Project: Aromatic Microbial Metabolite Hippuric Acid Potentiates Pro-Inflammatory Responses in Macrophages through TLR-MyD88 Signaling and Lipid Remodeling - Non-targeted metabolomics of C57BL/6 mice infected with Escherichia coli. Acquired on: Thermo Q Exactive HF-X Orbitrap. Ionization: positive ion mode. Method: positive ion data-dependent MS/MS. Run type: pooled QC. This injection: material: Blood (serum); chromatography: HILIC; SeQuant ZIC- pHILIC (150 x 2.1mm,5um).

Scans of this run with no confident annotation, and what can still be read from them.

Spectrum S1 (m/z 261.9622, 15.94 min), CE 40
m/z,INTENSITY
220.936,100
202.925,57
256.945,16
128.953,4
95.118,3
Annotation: Reads as inorganic or metal-containing ion.

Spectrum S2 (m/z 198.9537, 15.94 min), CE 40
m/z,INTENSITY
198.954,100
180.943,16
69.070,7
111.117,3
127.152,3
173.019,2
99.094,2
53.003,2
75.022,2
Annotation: Tentative composition CH6NaO6P2+.

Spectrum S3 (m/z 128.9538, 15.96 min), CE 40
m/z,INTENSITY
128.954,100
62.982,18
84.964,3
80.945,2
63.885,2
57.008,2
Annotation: Reads as inorganic or metal-containing ion.

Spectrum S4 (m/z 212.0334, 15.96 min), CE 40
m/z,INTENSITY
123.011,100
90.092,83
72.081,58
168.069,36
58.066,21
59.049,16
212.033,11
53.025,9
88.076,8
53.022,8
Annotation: By mass alone: 88.076 C4H10NO+, 72.081 C4H10N+, 59.049 C3H7O+, 58.066 C3H8N+. Formula: undetermined. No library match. The spectrum may be mixed.

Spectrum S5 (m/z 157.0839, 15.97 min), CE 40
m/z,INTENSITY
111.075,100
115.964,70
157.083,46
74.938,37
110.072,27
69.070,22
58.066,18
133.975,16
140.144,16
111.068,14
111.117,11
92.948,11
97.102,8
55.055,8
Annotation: Ion formula C6H14NaO3+; adduct and structure open. This ion alone may not settle the call. The spectrum may be mixed.

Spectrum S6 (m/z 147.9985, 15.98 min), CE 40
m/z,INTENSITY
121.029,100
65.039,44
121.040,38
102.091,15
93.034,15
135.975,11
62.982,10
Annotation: Formula: undetermined. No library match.

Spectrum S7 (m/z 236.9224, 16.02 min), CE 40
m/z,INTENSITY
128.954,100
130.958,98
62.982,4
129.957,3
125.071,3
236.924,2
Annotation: Reads as inorganic or metal-containing ion.

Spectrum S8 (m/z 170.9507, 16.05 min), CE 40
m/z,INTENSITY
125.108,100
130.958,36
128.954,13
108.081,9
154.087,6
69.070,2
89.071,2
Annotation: Formula: undetermined. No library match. The spectrum may be mixed.
